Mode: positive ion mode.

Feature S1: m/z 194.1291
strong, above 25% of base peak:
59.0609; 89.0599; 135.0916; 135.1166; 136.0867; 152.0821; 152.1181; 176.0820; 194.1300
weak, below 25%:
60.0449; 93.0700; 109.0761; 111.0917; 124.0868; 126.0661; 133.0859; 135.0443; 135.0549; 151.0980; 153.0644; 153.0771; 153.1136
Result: Ion C10H16N3O+, likely [M+H]+ of C10H15N3O; structure open. A better scan would help confirm this. Eluted at 7.5 min.
Peak formulas, by exact mass: m/z 59.0609 C2H7N2+; m/z 60.0449 C2H6NO+; m/z 93.0700 C7H9+; m/z 109.0761 C6H9N2+ (loss of C4H7NO); m/z 111.0917 C6H11N2+ (loss of C4H5NO); m/z 124.0868 C6H10N3+ (loss of C4H6O); m/z 126.0661 C5H8N3O+ (loss of C5H8); m/z 135.0549 C7H7N2O+ (loss of C3H9N); m/z 135.0916 C8H11N2+ (loss of C2H5NO); m/z 136.0867 C7H10N3+ (loss of C3H6O); m/z 152.0821 C7H10N3O+ (loss of C3H6); m/z 152.1181 C8H14N3+ (loss of C2H2O); m/z 194.1300 precursor

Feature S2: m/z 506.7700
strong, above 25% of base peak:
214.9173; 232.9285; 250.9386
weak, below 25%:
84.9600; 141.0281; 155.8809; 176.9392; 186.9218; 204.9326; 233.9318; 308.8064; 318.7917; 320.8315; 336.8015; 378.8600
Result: Reads as inorganic or metal-containing ion. Eluted at 7.8 min.

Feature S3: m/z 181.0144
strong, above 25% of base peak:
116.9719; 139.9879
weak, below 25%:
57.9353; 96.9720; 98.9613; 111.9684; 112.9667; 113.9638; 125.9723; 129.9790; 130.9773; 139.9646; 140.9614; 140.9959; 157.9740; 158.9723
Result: Reads as inorganic or metal-containing ion. Eluted at 7.7 min.

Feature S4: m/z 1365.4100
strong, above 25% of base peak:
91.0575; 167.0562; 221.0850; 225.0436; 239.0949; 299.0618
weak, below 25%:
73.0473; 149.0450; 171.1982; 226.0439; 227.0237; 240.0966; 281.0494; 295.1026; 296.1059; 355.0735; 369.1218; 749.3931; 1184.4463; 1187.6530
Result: Reads as siloxane background ion. Eluted at 7.6 min.

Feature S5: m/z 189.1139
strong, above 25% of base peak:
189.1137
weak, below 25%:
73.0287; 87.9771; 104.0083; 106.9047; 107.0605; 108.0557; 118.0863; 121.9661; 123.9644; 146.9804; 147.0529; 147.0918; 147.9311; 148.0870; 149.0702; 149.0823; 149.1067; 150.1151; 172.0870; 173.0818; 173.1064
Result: Ion formula C10H13N4+; adduct and structure open. A better scan would help confirm this. Eluted at 7.7 min.

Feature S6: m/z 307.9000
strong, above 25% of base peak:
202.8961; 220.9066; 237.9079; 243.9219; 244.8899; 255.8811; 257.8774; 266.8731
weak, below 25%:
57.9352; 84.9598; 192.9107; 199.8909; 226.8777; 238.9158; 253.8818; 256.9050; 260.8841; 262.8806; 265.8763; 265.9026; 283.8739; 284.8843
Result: Reads as inorganic or metal-containing ion. Eluted at 7.9 min.

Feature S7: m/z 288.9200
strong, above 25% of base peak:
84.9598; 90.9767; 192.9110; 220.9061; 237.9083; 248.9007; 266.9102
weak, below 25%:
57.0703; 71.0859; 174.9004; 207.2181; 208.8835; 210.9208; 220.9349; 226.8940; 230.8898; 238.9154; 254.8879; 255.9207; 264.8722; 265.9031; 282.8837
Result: Reads as inorganic or metal-containing ion. Eluted at 8.4 min.

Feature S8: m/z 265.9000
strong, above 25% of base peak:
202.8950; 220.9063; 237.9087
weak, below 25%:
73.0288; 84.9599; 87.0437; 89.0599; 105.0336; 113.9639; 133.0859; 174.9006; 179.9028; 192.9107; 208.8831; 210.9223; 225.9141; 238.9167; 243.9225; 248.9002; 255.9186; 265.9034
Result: Reads as inorganic or metal-containing ion. Eluted at 7.9 min.

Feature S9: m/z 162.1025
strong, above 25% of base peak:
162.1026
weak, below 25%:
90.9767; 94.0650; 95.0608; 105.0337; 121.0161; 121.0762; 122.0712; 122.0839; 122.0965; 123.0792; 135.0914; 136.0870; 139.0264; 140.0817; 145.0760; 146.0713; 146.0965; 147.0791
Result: Ion formula C9H12N3+; adduct and structure open. Eluted at 7.5 min.
Peak formulas, by exact mass: m/z 94.0650 C6H8N+ (loss of C3H4N2); m/z 95.0608 C5H7N2+ (loss of C4H5N); m/z 121.0762 C7H9N2+ (loss of C2H3N); m/z 122.0712 C6H8N3+ (loss of C3H4); m/z 122.0839 C7H10N2+•; m/z 122.0965 C8H12N+ (loss of CN2); m/z 123.0792 C6H9N3+•; m/z 135.0914 C8H11N2+ (loss of HCN); m/z 136.0870 C7H10N3+ (loss of C2H2); m/z 145.0760 C9H9N2+ (loss of NH3); m/z 146.0713 C8H8N3+ (loss of CH4); m/z 162.1026 precursor

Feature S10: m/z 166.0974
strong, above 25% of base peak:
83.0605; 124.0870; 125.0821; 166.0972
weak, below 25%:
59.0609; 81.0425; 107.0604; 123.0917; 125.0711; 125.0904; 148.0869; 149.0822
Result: Ion C8H12N3O+, likely [M+H]+ of C8H11N3O; structure open. Eluted at 7.7 min.
Peak formulas, by exact mass: m/z 59.0609 C2H7N2+; m/z 83.0605 C4H7N2+ (loss of C4H5NO); m/z 107.0604 C6H7N2+ (loss of C2H5NO); m/z 124.0870 C6H10N3+ (loss of C2H2O); m/z 125.0711 C6H9N2O+ (loss of C2H3N); m/z 148.0869 C8H10N3+ (loss of H2O); m/z 166.0972 precursor
Ranked candidates for C8H11N3O [M+H]+: 0.09 N-(2,5-dimethylpyrimidin-4-yl)acetamide, CC(=O)Nc1nc(C)ncc1C (in silico); 0.04 CC(=O)Nc1cnc(C)nc1C (in silico); 0.04 CC(=O)Nc1nc(C)cnc1C (in silico); 0.83 something else

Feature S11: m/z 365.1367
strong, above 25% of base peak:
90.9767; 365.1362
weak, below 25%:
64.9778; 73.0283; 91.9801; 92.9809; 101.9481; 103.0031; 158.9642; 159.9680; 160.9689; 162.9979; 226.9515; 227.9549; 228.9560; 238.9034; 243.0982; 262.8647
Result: Tentative composition C20H22NaO5+. This ion alone may not settle the call. Eluted at 7.6 min.

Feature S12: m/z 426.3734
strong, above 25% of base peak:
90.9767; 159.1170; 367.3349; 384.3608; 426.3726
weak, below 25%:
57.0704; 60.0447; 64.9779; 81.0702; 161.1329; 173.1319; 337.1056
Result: Tentative composition C29H48NO+. A better scan would help confirm this. Eluted at 7.5 min.
Peak formulas, by exact mass: m/z 57.0704 C4H9+; m/z 60.0447 C2H6NO+; m/z 81.0702 C6H9+; m/z 159.1170 C12H15+; m/z 161.1329 C12H17+; m/z 173.1319 C13H17+; m/z 367.3349 C27H43+ (loss of C2H5NO); m/z 384.3608 C27H46N+ (loss of C2H2O); m/z 426.3726 precursor

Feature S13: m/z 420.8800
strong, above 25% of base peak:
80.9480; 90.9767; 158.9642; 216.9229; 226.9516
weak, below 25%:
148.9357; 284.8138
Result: Reads as inorganic or metal-containing ion. Eluted at 7.7 min.

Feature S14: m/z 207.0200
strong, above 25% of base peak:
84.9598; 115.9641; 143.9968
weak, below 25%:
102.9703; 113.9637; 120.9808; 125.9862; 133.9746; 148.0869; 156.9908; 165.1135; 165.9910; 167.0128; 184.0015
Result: Reads as inorganic or metal-containing ion. Eluted at 7.7 min.

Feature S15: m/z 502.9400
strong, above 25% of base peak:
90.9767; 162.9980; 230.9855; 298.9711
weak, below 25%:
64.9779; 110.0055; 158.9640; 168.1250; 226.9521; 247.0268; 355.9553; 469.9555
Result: Reads as inorganic or metal-containing ion. Eluted at 7.5 min.

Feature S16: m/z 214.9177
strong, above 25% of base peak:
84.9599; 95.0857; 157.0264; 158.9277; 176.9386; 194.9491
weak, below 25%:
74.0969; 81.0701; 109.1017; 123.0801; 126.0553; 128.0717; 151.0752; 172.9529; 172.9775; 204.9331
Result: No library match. Formula: undetermined. Eluted at 8.5 min.

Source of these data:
Species: Homo sapiens
Acquired on: Q Exactive
Sample metadata: extract: ethanol-water (9:1); material: oral cavity swab; time: day 7; method: C18 reverse phase, positive ESI, Q Exactive
Accession: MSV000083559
